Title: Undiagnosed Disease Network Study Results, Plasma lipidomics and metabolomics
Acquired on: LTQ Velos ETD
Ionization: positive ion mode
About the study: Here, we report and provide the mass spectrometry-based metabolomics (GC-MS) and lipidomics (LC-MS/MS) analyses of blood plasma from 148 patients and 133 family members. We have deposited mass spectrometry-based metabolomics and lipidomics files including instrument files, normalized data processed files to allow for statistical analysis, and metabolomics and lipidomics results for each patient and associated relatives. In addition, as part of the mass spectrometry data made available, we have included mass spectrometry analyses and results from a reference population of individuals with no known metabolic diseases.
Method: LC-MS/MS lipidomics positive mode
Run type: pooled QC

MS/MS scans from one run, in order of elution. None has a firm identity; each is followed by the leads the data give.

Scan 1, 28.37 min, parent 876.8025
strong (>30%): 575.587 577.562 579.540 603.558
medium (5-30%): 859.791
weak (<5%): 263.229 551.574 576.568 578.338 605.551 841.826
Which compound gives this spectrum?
The ion is C55H106NO6+. This scan alone may not settle the call.

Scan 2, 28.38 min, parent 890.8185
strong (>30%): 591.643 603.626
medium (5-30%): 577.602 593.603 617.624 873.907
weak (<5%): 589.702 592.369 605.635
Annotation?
Tentative composition C56H108NO6+. This scan alone may not settle the call.
Fragment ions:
617.624 C42H81O2+
591.643 C41H83O+

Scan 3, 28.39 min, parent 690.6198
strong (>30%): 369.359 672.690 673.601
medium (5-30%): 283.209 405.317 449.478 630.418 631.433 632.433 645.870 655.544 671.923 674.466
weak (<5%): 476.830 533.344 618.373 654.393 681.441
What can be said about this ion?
Tentative composition C47H80NO2+.

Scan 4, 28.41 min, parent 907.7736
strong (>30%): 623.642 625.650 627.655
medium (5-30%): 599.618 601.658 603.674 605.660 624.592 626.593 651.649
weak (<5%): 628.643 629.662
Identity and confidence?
The ion is C57H104NaO6+. This scan alone may not settle the call.

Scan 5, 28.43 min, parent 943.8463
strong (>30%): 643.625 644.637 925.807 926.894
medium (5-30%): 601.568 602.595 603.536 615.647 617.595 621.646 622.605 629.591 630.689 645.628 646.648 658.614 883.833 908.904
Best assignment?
Tentative composition C59H111N2O6+. This ion alone may not settle the call.

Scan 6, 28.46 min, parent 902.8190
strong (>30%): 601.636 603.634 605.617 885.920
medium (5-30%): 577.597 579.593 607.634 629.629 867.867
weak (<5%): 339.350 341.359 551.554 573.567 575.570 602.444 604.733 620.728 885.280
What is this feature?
The ion is C57H108NO6+. This scan alone may not settle the call.

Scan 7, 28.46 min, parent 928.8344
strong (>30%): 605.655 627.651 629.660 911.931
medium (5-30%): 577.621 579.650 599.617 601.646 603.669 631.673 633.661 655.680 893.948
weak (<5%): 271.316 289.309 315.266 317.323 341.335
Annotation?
The ion is C59H110NO6+.

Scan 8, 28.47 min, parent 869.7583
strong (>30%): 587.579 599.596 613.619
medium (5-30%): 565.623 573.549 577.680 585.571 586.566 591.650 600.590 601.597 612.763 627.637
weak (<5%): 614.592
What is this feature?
The ion is C54H102NaO6+. This scan alone may not settle the call.
